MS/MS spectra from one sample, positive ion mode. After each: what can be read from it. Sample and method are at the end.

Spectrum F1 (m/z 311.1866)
[57.0706:126] "C4H9+"
[191.1068:99] "C12H15O2+"
[209.1175:999] "C12H17O3+"
[210.1208:122]
[223.1122:95] "C16H15O+"
[237.1124:990] "C13H17O4+"
[238.1157:117]
[251.1070:139]
[251.1434:143]
[253.1224:140]
[255.1231:262] "C13H19O5+"
[279.1597:108] "C16H23O4+"
[293.1752:168] "C17H25O4+"
[311.1852:192] "C17H27O5+ (precursor)"
Annotation?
Tentative composition C17H27O5+. Confidence 0.89. tR 9.1 min.

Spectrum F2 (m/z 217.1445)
[83.0861:146] "C6H11+"
[97.1017:629] "C7H13+"
[107.0860:260] "C8H11+"
[125.0964:999] "C8H13O+"
[135.0806:270] "C9H11O+"
[153.0911:242] "C9H13O2+"
[157.1014:255]
[157.1223:135] "C9H17O2+"
[159.1170:157]
[171.1170:131]
[185.1173:146] "C10H17O3+"
[203.1279:810] "C10H19O4+"
[215.1071:141]
[215.1433:149]
Which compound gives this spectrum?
[M+H]+ of C11H20O4; a weak lead is 10-Methoxy-10-oxodecanoic acid, COC(=O)CCCCCCCCC(=O)O or something close to it. Confidence 0.54. tR 9.1 min.
Ranked candidates for C11H20O4 [M+H]+: Dimethyl azelate, COC(=O)CCCCCCCC(=O)OC 16% | azelaic acid monoethyl ester, CCOC(=O)CCCCCCCC(=O)O 7% | 10-Methoxy-10-oxodecanoic acid, COC(=O)CCCCCCCCC(=O)O 6% | other 71%

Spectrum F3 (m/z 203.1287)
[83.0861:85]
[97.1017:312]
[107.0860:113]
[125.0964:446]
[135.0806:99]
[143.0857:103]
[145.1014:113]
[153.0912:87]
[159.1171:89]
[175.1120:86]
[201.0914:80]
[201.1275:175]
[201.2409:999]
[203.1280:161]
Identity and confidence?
Tentative composition C10H19O4+. May be an in-source fragment. tR 9.1 min.

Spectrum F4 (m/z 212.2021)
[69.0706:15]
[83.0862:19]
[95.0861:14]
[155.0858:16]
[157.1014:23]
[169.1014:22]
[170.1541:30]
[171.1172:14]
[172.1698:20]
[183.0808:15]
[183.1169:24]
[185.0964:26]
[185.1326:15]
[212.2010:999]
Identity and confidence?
C13H26NO+; most likely C13H25NO as [M+H]+. No structure assigned. tR 9.1 min.

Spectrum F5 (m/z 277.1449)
[57.0706:154] "C4H9+"
[149.0235:999] "C8H5O3+"
[157.1014:151] "C12H13+"
[159.1170:142] "C12H15+"
[175.0755:170] "C11H11O2+"
[203.0705:171] "C12H11O3+"
[203.1068:149] "C13H15O2+"
[215.1070:142] "C14H15O2+"
[217.1225:284] "C14H17O2+"
[245.1175:189] "C15H17O3+"
[275.1275:164]
[275.1640:280]
[275.2006:213]
[277.1432:539] "C16H21O4+ (precursor)"
Best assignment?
C16H21O4+; most likely C16H20O4 as [M+H]+. No structure assigned. Confidence 0.85. tR 9.1 min.

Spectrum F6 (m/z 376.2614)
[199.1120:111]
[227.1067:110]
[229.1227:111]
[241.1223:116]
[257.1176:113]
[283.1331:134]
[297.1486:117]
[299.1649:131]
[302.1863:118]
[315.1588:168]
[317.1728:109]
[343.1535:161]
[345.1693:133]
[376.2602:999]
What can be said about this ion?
Tentative composition C21H34N3O3+. This scan alone may not settle the call. tR 9.1 min.

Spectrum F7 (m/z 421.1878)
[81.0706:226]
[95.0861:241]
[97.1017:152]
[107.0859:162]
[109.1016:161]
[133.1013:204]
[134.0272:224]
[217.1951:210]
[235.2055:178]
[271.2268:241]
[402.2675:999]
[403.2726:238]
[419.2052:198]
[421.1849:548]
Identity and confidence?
Small ions: 133.1013 C10H13+, 109.1016 C8H13+, 107.0859 C8H11+, 97.1017 C7H13+, 95.0861 C7H11+, 81.0706 C6H9+. No formula scored well. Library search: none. tR 9.1 min.

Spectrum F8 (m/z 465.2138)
[81.0707:270] "C6H9+"
[107.0861:296] "C8H11+"
[109.0654:243] "C7H9O+"
[121.1015:246] "C9H13+"
[135.0807:293] "C9H11O+"
[136.1123:885]
[137.1156:484]
[295.1332:258]
[415.1757:361] "C23H27O7+"
[433.1865:242] "C23H29O8+"
[447.2011:278] "C24H31O8+"
[463.1999:366]
[463.2270:335]
[465.2103:999] "C24H33O9+ (precursor)"
What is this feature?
Tentative composition C24H33O9+. Confidence 0.57. tR 9.1 min.
Ranked candidates for C24H32O9 [M+H]+: Renillafoulin A, CC(=O)OC1CCC(C)=CC2OC(=O)C(C)C2(O)C(OC(C)=O)C2C(C)(O)C(=O)C=CC12C 18% | other 82%

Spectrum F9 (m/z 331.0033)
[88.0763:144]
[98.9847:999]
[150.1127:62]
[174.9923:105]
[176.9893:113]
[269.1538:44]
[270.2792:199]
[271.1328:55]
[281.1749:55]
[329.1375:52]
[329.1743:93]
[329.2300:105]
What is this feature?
Small ions: 88.0763 C4H10NO+. No formula scored well. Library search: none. tR 9.1 min.

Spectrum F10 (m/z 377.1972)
[171.1171:307] "C13H15+"
[241.1224:310] "C16H17O2+"
[255.1379:304] "C17H19O2+"
[257.1177:318] "C16H17O3+"
[257.1537:286] "C17H21O2+"
[285.1488:415] "C18H21O3+"
[299.1644:365] "C19H23O3+"
[317.1374:330] "C18H21O5+"
[317.1733:420]
[327.1598:290] "C20H23O4+"
[345.1695:562] "C20H25O5+"
[359.1847:288] "C21H27O5+"
[375.1782:367]
[377.1947:999] "C21H29O6+ (precursor)"
What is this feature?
C21H29O6+; most likely C21H28O6 as [M+H]+. No structure assigned. Confidence 0.83. tR 9.1 min.

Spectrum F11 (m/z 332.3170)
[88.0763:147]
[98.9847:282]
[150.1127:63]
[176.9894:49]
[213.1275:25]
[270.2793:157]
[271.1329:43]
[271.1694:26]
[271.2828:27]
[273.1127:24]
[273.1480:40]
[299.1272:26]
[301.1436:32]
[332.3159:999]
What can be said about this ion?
Tentative composition C19H42NO3+. tR 9.1 min.

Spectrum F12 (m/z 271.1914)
[88.0763:351]
[95.0497:146] "C6H7O+"
[119.0858:124] "C9H11+"
[133.1014:127] "C10H13+"
[185.1326:136] "C14H17+"
[196.2062:178]
[211.1119:219]
[211.1485:135]
[211.1693:151] "C13H23O2+"
[213.0913:127]
[213.1277:143]
[221.1538:568] "C14H21O2+"
[239.1643:999] "C14H23O3+"
[240.1678:138]
What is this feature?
C15H27O4+; most likely C15H26O4 as [M+H]+. No structure assigned. Confidence 0.89. tR 9.1 min.

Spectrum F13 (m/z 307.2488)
[57.0706:175] "C4H9+"
[59.0499:999] "C3H7O+"
[97.1017:112] "C7H13+"
[115.0393:161] "C5H7O3+"
[115.1121:113] "C7H15O+"
[119.0858:112] "C9H11+"
[125.0964:179] "C8H13O+"
[173.1538:128] "C10H21O2+"
[187.1118:152]
[203.1278:239]
[229.1228:103]
[247.1331:157]
[275.1280:118]
[289.1798:109]
Which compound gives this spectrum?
Tentative composition C16H35O5+. Confidence 0.64. tR 9.2 min.
Ranked candidates for C16H34O5 [M+H]+: 2-[2-[2-(2-butoxypropoxy)propoxy]propoxy]propan-1-ol, CCCCOC(C)COC(C)COC(C)COC(C)CO 20% | 2-[2-[2-(2-butan-2-yloxypropoxy)propoxy]propoxy]propan-1-ol, CCC(C)OC(C)COC(C)COC(C)COC(C)CO 5% | CCCCCCCCOCCOCCOCCOCCO 3% | other 72%

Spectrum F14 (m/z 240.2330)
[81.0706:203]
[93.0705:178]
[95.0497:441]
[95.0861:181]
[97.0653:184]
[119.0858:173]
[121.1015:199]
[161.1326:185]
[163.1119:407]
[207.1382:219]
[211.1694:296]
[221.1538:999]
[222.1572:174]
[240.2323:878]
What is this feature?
C15H30NO+; most likely C15H26O as [M+NH4]+. No structure assigned. tR 9.2 min.

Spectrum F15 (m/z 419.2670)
[71.0862:43] "C5H11+"
[81.0706:47] "C6H9+"
[95.0861:66] "C7H11+"
[109.1016:58] "C8H13+"
[125.0965:44] "C8H13O+"
[134.0272:70]
[137.0459:999] "C5H5N4O+"
[217.1954:44] "C16H25+"
[288.2899:160]
[387.1813:44]
[387.2395:241] "C21H31N4O3+"
[388.2422:51]
[402.2673:207]
[419.2660:345] "C22H35N4O4+ (precursor)"
What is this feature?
C22H35N4O4+; most likely C22H34N4O4 as [M+H]+. No structure assigned. Confidence 0.80. tR 9.2 min.

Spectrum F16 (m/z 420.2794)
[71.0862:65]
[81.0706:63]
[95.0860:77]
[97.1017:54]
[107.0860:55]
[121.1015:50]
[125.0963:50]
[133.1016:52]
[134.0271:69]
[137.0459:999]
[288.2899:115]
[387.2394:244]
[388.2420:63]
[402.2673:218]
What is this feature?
Tentative composition C21H42NO5S+. This scan alone may not settle the call. tR 9.2 min.

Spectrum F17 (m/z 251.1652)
[81.0705:189] "C6H9+"
[93.0704:152] "C7H9+"
[95.0860:244] "C7H11+"
[98.9846:898]
[107.0859:166] "C8H11+"
[109.1016:172] "C8H13+"
[111.0444:332] "C6H7O2+"
[121.1014:229] "C9H13+"
[135.0805:152] "C9H11O+"
[191.1068:233] "C12H15O2+"
[191.1431:185] "C13H19O+"
[219.1381:174] "C14H19O2+"
[249.1481:157]
[251.1636:999] "C15H23O3+ (precursor)"
Best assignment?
The ion is C15H23O3+. Confidence 1.00. tR 9.2 min.

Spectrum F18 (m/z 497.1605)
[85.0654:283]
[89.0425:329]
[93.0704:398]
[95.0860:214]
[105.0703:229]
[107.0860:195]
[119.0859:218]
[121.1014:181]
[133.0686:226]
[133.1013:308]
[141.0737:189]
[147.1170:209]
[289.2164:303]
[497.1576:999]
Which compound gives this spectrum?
Small ions: 147.1170 C11H15+, 133.1013 C10H13+, 121.1014 C9H13+, 119.0859 C9H11+, 107.0860 C8H11+, 105.0703 C8H9+, 95.0860 C7H11+, 93.0704 C7H9+, 85.0654 C5H9O+. Formula candidates: C22H29N2O9S+, score 0.12. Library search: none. tR 9.2 min.

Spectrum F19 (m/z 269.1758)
[81.0705:406] "C6H9+"
[88.0763:671]
[95.0860:540] "C7H11+"
[111.0444:490] "C6H7O2+"
[121.1014:433] "C9H13+"
[181.1587:515] "C12H21O+"
[195.1745:539] "C13H23O+"
[209.0963:400]
[209.1326:465]
[211.1119:504]
[221.1538:466] "C14H21O2+"
[239.1642:796] "C14H23O3+"
[251.1642:938] "C15H23O3+"
[269.1747:999] "C15H25O4+ (precursor)"
Identity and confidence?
C15H25O4+; most likely C15H24O4 as [M+H]+. No structure assigned. Confidence 0.89. tR 9.2 min.

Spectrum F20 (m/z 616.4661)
[57.0343:86] "C3H5O+"
[59.0499:999] "C3H7O+"
[115.0757:69] "C6H11O2+"
[117.0913:492] "C6H13O2+"
[175.1331:235] "C9H19O3+"
[233.1749:82] "C12H25O4+"
Best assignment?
[M+NH4]+ of C30H62O11, probably PPG (10), CC(O)COC(C)COC(C)COC(C)COC(C)COC(C)COC(C)COC(C)COC(C)COC(C)CO. Confidence 0.78. tR 9.2 min.
Ranked candidates for C30H62O11 [M+NH4]+: PPG (10), CC(O)COC(C)COC(C)COC(C)COC(C)COC(C)COC(C)COC(C)COC(C)COC(C)CO 78% | CC(O)COC(C)COC(C)COC(C)COC(C)COCC(C)OCC(C)OCC(C)OCC(C)OCC(C)O 6% | other 16%

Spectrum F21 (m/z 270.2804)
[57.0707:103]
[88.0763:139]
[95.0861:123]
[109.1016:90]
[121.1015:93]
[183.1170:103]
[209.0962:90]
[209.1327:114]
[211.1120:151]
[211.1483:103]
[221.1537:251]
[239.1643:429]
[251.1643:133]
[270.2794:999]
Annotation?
Tentative composition C17H36NO+. This scan alone may not settle the call. tR 9.2 min.

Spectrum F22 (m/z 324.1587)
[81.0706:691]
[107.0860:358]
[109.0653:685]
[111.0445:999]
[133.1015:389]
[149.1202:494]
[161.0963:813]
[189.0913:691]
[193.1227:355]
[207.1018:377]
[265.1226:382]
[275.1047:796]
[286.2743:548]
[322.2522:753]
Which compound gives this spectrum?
Small ions: 133.1015 C10H13+, 111.0445 C6H7O2+, 109.0653 C7H9O+, 107.0860 C8H11+, 81.0706 C6H9+. No formula scored well. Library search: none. tR 9.2 min.

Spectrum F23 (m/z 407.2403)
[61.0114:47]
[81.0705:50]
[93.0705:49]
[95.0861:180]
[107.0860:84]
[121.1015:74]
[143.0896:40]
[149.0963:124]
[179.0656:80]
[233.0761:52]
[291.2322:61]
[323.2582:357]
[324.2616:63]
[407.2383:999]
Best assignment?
Small ions: 121.1015 C9H13+, 107.0860 C8H11+, 95.0861 C7H11+, 93.0705 C7H9+, 81.0705 C6H9+. No formula scored well. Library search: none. tR 9.2 min.

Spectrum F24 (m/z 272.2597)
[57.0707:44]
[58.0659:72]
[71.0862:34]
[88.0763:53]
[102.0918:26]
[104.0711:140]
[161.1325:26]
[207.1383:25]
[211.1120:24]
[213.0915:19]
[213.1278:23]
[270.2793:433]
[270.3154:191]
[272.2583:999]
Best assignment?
Tentative composition C16H34NO2+. tR 9.3 min.

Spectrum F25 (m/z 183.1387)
[57.0343:999] "C3H5O+"
[81.0705:673] "C6H9+"
[93.0705:256] "C7H9+"
[95.0861:578] "C7H11+"
[105.0340:394]
[113.9641:754]
[123.0808:214] "C8H11O+"
[137.1326:523] "C10H17+"
[141.9588:348]
[147.1170:275] "C11H15+"
[155.0857:179]
[181.1015:180]
[181.1224:240]
[183.1379:277] "C11H19O2+ (precursor)"
What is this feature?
C11H19O2+; most likely C11H18O2 as [M+H]+. No structure assigned. Confidence 0.84. tR 9.3 min.

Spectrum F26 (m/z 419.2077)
[71.0862:195] "C5H11+"
[83.0496:199] "C5H7O+"
[95.0861:208] "C7H11+"
[107.0860:230] "C8H11+"
[119.0859:218] "C9H11+"
[121.1015:199] "C9H13+"
[133.1015:211] "C10H13+"
[137.0460:338]
[288.2898:846]
[327.1590:238] "C20H23O4+"
[341.1746:199] "C21H25O4+"
[387.1805:283] "C22H27O6+"
[388.2518:342]
[419.2060:999] "C23H31O7+ (precursor)"
Which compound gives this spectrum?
Tentative composition C23H31O7+. This scan alone may not settle the call. Confidence 0.65. tR 9.3 min.

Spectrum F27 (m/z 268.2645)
[57.0707:107] "C4H9+"
[71.0863:68] "C5H11+"
[86.0607:192]
[88.0763:193]
[95.0861:79] "C7H11+"
[100.0762:78]
[102.0919:167]
[109.1017:64] "C8H13+"
[207.1171:57]
[208.1699:194]
[209.0966:71]
[209.1327:87]
[209.1541:53]
[268.2637:999] "C17H34NO+ (precursor)"
Annotation?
The ion is C17H34NO+. Confidence 1.00. tR 9.3 min.

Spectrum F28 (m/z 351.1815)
[69.0706:715] "C5H9+"
[73.0655:762] "C4H9O+"
[83.0498:579] "C5H7O+"
[95.0861:468] "C7H11+"
[109.1016:456] "C8H13+"
[129.0913:826] "C7H13O2+"
[167.0704:420] "C9H11O3+"
[187.1333:417] "C10H19O3+"
[219.1019:487] "C13H15O3+"
[251.1282:643] "C14H19O4+"
[273.1489:428] "C17H21O3+"
[301.1434:474] "C18H21O4+"
[319.1533:452] "C18H23O5+"
[351.1799:999] "C19H27O6+ (precursor)"
Which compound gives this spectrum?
C19H27O6+; most likely C19H26O6 as [M+H]+. No structure assigned. Confidence 0.87. tR 9.3 min.

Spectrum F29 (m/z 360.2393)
[95.0861:140] "C7H11+"
[107.0860:106] "C8H11+"
[172.1334:320] "C9H18NO2+"
[241.1226:110]
[251.1645:472] "C15H23O3+"
[255.1378:101]
[279.1593:999] "C16H23O4+"
[280.1628:139]
[285.1493:94]
[299.1642:138]
[301.1431:117]
[327.1589:105]
[329.1384:99]
[329.1753:103]
Best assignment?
Tentative composition C18H34NO6+. Confidence 0.87. tR 9.3 min.

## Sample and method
Listed for the study as a whole: Synechococcus, environmental samples
MS platform: Q Exactive HF-X
Study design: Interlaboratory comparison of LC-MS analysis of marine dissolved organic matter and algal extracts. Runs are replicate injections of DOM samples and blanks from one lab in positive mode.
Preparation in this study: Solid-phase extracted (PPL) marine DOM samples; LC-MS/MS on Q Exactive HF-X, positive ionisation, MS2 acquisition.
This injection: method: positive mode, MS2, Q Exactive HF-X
Title: DOM Interlab-LCMS 2021 - lab 18
